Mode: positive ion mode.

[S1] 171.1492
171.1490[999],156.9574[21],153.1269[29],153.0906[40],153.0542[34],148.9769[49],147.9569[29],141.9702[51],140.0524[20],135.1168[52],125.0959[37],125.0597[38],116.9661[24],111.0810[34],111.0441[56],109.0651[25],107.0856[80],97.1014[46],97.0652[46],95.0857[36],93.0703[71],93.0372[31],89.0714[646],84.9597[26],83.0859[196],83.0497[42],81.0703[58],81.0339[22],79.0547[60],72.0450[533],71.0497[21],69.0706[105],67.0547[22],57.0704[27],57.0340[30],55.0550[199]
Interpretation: Low-mass fragments fit 111.0810 C7H11O+, 97.1014 C7H13+, 97.0652 C6H9O+, 95.0857 C7H11+, 89.0714 C3H9N2O+, 83.0859 C6H11+, 83.0497 C5H7O+, 81.0703 C6H9+, 72.0450 C3H6NO+, 69.0706 C5H9+. Eluted at 2.8 min.

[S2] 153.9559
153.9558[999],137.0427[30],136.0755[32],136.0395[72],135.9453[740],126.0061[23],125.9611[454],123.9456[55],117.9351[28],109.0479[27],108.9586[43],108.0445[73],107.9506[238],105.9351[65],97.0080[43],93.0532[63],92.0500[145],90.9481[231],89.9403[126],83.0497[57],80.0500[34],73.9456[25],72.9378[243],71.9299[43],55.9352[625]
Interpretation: Probably not a sample metabolite as such: iron adduct ion, FeC2H5NO2Na+. Confidence 0.97. Eluted at 2.8 min.

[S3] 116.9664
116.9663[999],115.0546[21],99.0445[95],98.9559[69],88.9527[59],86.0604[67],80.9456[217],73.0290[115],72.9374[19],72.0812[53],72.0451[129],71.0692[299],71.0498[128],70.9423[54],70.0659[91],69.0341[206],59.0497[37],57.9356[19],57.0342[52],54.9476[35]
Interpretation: Losses from the precursor: H2O to 98.9559, 2 H2O to 80.9456. Eluted at 2.8 min.

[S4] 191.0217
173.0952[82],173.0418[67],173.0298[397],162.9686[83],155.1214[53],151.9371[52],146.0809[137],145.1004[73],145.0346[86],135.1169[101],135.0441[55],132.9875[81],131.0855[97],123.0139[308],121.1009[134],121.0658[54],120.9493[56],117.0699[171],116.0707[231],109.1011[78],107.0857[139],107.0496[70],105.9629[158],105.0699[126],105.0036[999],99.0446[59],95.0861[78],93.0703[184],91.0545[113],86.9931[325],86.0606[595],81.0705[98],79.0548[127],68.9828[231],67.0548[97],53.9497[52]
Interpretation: Ion formula probably C7H8KN2O2+. This ion alone may not settle the call. Much of the strong signal is not assigned to this ion. Eluted at 2.8 min.

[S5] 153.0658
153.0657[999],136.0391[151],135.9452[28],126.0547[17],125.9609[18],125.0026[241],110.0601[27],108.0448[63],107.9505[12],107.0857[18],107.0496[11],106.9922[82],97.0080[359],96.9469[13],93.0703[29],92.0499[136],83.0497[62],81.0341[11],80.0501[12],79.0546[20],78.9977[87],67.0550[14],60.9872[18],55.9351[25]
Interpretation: Ion formula C7H9N2O2+; adduct and structure open. Eluted at 2.8 min.

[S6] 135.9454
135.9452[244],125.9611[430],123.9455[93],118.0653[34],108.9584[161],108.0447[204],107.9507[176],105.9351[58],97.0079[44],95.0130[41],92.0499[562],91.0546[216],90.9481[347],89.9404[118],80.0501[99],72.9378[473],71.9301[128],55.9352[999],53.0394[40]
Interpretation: Likely inorganic or metal-containing ion. Confidence 0.80. Eluted at 2.8 min.

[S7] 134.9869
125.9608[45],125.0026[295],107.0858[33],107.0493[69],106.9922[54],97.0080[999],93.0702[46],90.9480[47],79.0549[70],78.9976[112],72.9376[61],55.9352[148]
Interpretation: No confident match or formula. Eluted at 2.8 min.

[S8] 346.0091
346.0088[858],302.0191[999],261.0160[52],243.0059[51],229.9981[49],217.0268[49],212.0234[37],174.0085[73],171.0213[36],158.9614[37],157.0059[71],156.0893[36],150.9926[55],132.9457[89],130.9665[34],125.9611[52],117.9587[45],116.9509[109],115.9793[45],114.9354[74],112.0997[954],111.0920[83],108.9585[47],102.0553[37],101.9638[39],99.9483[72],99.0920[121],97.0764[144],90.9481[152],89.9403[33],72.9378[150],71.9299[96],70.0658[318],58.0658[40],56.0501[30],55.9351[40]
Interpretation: Probably not a sample metabolite as such: iron adduct ion, FeC10H14N2O8+. Confidence 0.67. Eluted at 2.8 min.

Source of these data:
Species: Homo sapiens
Mass spectrometer: Q Exactive Plus
Study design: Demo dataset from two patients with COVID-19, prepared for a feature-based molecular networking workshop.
Clinical group: COVID-19
Title: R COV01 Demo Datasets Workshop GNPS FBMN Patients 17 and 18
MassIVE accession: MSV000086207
